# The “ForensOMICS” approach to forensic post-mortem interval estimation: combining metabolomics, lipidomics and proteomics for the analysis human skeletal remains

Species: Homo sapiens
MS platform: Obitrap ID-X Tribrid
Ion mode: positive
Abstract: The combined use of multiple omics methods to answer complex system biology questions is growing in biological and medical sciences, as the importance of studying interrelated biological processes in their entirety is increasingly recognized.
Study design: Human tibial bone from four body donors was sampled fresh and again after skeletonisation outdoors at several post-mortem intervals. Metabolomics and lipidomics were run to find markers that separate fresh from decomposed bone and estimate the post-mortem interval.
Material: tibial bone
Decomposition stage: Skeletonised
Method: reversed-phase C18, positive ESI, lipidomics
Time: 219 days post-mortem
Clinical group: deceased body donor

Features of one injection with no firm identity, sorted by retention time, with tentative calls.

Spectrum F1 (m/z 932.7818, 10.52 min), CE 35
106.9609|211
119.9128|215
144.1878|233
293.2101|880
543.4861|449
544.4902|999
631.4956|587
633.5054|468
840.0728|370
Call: Best ion formula, uncertain: C57H104NO8+. What was isolated is the M+2 isotope of that ion. Confidence 0.59. The spectrum may be mixed.

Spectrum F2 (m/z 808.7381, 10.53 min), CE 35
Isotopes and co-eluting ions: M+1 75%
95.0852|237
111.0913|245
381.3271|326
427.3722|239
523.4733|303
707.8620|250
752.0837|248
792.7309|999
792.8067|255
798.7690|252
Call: Best ion formula, uncertain: C50H98NO6+. Some main peaks are unassigned, so the spectrum may be mixed.

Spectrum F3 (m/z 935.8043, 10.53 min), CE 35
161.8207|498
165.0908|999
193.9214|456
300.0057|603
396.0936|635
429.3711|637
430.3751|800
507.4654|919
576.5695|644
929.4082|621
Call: Best ion formula, uncertain: C61H107O6+. This scan alone may not settle the call.

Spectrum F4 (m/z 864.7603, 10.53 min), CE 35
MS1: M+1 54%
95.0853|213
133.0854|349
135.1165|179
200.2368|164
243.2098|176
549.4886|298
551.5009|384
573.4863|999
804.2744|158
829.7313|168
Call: Ion formula C53H102NO7+; adduct and structure open. This scan alone may not settle the call.

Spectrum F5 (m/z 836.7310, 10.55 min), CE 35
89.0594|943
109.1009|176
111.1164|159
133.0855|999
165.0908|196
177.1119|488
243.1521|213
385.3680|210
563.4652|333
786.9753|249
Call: Best ion formula, uncertain: C51H98NO7+. The spectrum may be mixed.
Fragment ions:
- 563.4652 C35H63O5+
- 385.3680 C24H49O3+
- 165.0908 C10H13O2+
- 111.1164 C8H15+
- 109.1009 C8H13+

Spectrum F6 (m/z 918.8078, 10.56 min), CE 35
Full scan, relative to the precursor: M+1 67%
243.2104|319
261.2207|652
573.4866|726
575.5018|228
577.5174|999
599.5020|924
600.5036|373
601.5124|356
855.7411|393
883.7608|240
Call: Ion C57H108NO7+, likely [M+NH4]+ of C57H104O7; structure open. Confidence 0.83.
Fragment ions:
- 855.7411 C55H99O6+
- 577.5174 C37H69O4+
- 575.5018 C37H67O4+
- 573.4866 C37H65O4+
- 261.2207 C18H29O+
- 243.2104 C18H27+

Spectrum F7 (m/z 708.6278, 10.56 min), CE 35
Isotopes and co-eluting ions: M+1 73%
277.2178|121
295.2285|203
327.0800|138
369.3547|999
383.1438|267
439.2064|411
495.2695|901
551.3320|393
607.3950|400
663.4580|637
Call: Best ion formula, uncertain: C47H82NO3+. Some main peaks are unassigned, so the spectrum may be mixed.

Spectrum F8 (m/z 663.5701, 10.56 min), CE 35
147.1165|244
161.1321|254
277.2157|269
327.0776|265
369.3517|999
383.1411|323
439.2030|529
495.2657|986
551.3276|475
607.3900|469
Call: Ion C45H75O3+, likely [M+H]+ of C45H74O3; structure open. The spectrum may be mixed.

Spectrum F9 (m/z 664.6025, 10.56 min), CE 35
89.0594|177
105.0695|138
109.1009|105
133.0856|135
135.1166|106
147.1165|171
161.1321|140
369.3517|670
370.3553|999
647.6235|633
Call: Best ion formula, uncertain: C45H78NO2+. This scan alone may not settle the call. Some main peaks are unassigned, so the spectrum may be mixed. The spectrum may be mixed.

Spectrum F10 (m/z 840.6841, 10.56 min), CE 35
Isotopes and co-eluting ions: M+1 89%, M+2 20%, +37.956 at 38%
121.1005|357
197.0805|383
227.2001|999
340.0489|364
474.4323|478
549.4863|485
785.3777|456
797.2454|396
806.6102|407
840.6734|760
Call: Low-mass fragments fit 121.1005 C9H13+.

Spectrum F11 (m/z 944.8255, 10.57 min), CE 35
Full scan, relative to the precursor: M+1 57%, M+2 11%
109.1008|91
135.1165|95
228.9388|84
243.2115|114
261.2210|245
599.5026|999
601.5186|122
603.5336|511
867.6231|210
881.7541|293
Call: Ion C59H110NO7+, likely [M+NH4]+ of C59H106O7; structure open. Likely class: Glycerolipids. Confidence 0.88.
Fragment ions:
- 881.7541 C57H101O6+
- 603.5336 C39H71O4+
- 601.5186 C39H69O4+
- 599.5026 C39H67O4+
- 261.2210 C18H29O+
- 135.1165 C10H15+
- 109.1008 C8H13+

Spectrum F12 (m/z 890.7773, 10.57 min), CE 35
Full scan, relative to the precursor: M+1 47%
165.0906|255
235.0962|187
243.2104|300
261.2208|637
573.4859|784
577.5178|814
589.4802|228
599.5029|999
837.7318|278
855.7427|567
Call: Ion formula C55H104NO7+; adduct and structure open. Confidence 0.96.
Fragment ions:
- 855.7427 C55H99O6+
- 837.7318 C55H97O5+
- 589.4802 C37H65O5+
- 577.5178 C37H69O4+
- 573.4859 C37H65O4+
- 261.2208 C18H29O+
- 243.2104 C18H27+
- 235.0962 C13H15O4+
- 165.0906 C10H13O2+

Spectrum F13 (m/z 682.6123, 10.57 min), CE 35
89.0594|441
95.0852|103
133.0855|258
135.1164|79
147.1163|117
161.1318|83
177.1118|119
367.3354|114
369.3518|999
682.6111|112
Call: Likely the lipid CE 18:2;O (C45H76O3, [M+NH4]+). Confidence 0.85. The spectrum may be mixed.
Fragment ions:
- 682.6111 precursor
- 369.3518 C27H45+
- 367.3354 C27H43+
- 161.1318 C12H17+
- 147.1163 C11H15+
- 135.1164 C10H15+
- 95.0852 C7H11+

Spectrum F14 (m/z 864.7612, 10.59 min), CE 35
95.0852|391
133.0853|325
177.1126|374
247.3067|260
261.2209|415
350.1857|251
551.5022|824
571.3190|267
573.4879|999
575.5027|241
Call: Ion formula C53H102NO7+; adduct and structure open. This scan alone may not settle the call. The spectrum may be mixed.

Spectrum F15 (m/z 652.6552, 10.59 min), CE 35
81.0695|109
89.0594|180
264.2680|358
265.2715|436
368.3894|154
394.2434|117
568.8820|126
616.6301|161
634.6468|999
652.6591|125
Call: Low-mass fragments fit 89.0594 C4H9O2+, 81.0695 C6H9+. Commonly read as 89.0594 (polyethylene glycol unit), though other structures fit. The spectrum may be mixed.

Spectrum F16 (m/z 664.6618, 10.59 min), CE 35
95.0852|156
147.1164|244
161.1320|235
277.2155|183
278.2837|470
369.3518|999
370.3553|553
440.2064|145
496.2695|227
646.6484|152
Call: Ion formula C43H86NO3+; adduct and structure open. Some main peaks are unassigned, so the spectrum may be mixed. The spectrum may be mixed.

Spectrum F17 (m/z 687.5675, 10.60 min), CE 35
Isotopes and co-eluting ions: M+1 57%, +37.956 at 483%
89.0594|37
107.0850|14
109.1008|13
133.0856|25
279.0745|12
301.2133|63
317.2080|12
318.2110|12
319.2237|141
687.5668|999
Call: Best ion formula, uncertain: C45H76NaO3+. Confidence 0.73.
Fragment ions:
- 687.5668 precursor
- 319.2237 C18H32NaO3+
- 317.2080 C18H30NaO3+
- 301.2133 C18H30NaO2+
- 109.1008 C8H13+
- 107.0850 C8H11+

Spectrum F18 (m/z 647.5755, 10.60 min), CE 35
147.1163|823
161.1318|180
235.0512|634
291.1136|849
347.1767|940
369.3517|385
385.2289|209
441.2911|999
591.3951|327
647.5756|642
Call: Best ion formula, uncertain: C45H75O2+. Another ion of the same compound would help confirm this. The spectrum may be mixed.

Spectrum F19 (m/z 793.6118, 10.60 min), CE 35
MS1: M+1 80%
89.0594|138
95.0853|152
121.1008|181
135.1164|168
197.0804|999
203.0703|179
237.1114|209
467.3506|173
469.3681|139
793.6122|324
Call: Low-mass fragments fit 135.1164 C10H15+, 121.1008 C9H13+, 95.0853 C7H11+, 89.0594 C4H9O2+.

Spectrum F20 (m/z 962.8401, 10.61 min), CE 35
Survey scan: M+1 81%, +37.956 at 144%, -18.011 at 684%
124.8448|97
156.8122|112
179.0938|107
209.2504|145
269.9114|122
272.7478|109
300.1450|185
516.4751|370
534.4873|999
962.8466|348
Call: Best ion formula, uncertain: C59H112NO8+. This scan alone may not settle the call. Confidence 0.72.
Fragment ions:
- 962.8466 precursor
- 534.4873 C34H64NO3+
- 516.4751 C34H62NO2+
- 179.0938 C10H13NO2+•

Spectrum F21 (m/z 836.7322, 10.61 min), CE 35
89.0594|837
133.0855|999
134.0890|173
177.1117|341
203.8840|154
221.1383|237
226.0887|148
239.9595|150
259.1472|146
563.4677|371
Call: Best ion formula, uncertain: C51H98NO7+. This scan alone may not settle the call. Confidence 0.75. The spectrum may be mixed.
Fragment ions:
- 563.4677 C35H63O5+
- 259.1472 C20H19+

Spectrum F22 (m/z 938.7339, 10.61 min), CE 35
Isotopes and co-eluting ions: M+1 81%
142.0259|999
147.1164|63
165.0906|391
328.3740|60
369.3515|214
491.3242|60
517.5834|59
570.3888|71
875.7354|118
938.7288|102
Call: Low-mass fragments fit 147.1164 C11H15+.

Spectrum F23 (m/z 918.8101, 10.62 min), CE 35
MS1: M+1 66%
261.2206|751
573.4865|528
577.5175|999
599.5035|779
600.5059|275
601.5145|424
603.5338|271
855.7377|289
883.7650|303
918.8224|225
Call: Ion C57H108NO7+, likely [M+NH4]+ of C57H104O7; structure open. Confidence 0.83.
Fragment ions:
- 855.7377 C55H99O6+
- 603.5338 C39H71O4+
- 577.5175 C37H69O4+
- 573.4865 C37H65O4+
- 261.2206 C18H29O+

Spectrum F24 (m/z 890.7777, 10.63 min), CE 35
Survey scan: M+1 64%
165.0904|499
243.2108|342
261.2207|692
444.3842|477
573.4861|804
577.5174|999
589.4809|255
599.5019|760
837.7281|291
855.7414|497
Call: Ion C55H104NO7+, likely [M+NH4]+ of C55H100O7; structure open. This scan alone may not settle the call. Confidence 0.91.
Fragment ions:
- 855.7414 C55H99O6+
- 837.7281 C55H97O5+
- 589.4809 C37H65O5+
- 577.5174 C37H69O4+
- 573.4861 C37H65O4+
- 261.2207 C18H29O+
- 243.2108 C18H27+
- 165.0904 C10H13O2+

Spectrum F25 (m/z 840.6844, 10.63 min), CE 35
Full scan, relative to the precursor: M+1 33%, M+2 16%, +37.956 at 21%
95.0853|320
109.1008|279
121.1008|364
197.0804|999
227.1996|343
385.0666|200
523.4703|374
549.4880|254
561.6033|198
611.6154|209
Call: Low-mass fragments fit 121.1008 C9H13+, 109.1008 C8H13+, 95.0853 C7H11+.

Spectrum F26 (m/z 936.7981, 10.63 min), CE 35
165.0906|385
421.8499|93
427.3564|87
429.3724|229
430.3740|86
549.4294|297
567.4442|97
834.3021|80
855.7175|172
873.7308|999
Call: Best ion formula, uncertain: C60H106NO6+.
Fragment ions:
- 873.7308 C58H97O5+
- 855.7175 C58H95O4+
- 549.4294 C37H57O3+
- 429.3724 C29H49O2+
- 427.3564 C29H47O2+
- 165.0906 C10H13O2+

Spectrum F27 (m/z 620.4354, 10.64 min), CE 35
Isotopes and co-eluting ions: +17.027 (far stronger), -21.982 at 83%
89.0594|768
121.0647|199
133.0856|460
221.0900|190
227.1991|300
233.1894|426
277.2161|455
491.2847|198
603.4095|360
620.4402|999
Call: Mass differences fit NH3 to 603.4095. Low-mass fragments fit 121.0647 C8H9O+, 89.0594 C4H9O2+. Commonly read as 89.0594 (polyethylene glycol unit), though other structures fit.

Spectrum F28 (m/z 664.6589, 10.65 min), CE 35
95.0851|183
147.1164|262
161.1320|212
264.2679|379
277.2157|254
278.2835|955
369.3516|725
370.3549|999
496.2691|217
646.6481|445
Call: Ion formula C43H86NO3+; adduct and structure open. Confidence 0.92. The spectrum may be mixed.
Fragment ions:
- 646.6481 C43H84NO2+
- 278.2835 C19H36N+
- 277.2157 C18H29O2+
- 264.2679 C18H34N+
- 161.1320 C12H17+
- 147.1164 C11H15+
- 95.0851 C7H11+

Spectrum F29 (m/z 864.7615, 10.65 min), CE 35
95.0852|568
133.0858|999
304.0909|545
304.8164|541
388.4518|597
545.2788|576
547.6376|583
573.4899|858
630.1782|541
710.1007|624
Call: Ion formula C53H102NO7+; adduct and structure open. This scan alone may not settle the call. The spectrum may be mixed.

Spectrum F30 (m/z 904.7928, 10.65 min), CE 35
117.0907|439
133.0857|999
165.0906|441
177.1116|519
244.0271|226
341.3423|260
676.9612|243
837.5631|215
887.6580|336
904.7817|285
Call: Best ion formula, uncertain: C56H106NO7+. The spectrum may be mixed.
Fragment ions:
- 165.0906 C10H13O2+
- 117.0907 C6H13O2+

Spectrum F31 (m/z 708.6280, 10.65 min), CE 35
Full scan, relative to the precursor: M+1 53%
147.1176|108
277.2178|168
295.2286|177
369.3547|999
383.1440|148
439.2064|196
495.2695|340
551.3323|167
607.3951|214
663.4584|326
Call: Ion C47H82NO3+, likely [M+NH4]+ of C47H78O3; structure open.

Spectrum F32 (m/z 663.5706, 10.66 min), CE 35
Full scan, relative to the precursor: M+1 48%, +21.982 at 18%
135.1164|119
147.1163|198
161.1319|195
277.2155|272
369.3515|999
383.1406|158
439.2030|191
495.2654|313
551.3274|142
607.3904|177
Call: Ion C45H75O3+, likely [M+H]+ of C45H74O3; structure open. Likely class: Steroids and steroid derivatives. Confidence 0.92.
Structure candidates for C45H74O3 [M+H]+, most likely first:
- 10% CCCCCCCc1ccc(CCCCCCC(=O)OC2CCC3(C)C(=CCC4C3CCC3(C)C(C(C)CCCC(C)C)CCC43)C2)o1
- 5% CCCCCc1ccc(CCCCCCCCC(=O)OC2CCC3(C)C(=CCC4C3CCC3(C)C(C(C)CCCC(C)C)CCC43)C2)o1
- 4% CCCCCc1oc(CCCCCCC(=O)OC2CCC3(C)C(=CCC4C3CCC3(C)C(C(C)CCCC(C)C)CCC43)C2)c(C)c1C
- 81% other
Fragment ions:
- 369.3515 C27H45+
- 277.2155 C18H29O2+
- 161.1319 C12H17+
- 147.1163 C11H15+
- 135.1164 C10H15+

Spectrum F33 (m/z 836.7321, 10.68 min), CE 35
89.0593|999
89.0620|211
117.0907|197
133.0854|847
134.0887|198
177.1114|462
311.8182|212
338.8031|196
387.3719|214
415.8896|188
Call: Best ion formula, uncertain: C51H98NO7+.
Fragment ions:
- 117.0907 C6H13O2+

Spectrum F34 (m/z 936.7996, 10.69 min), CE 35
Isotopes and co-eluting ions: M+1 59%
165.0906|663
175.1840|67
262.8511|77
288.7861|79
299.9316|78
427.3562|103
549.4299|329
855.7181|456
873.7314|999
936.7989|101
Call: Best ion formula, uncertain: C60H106NO6+. Confidence 0.79.
Fragment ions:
- 936.7989 precursor
- 873.7314 C58H97O5+
- 855.7181 C58H95O4+
- 549.4299 C37H57O3+
- 427.3562 C29H47O2+
- 165.0906 C10H13O2+
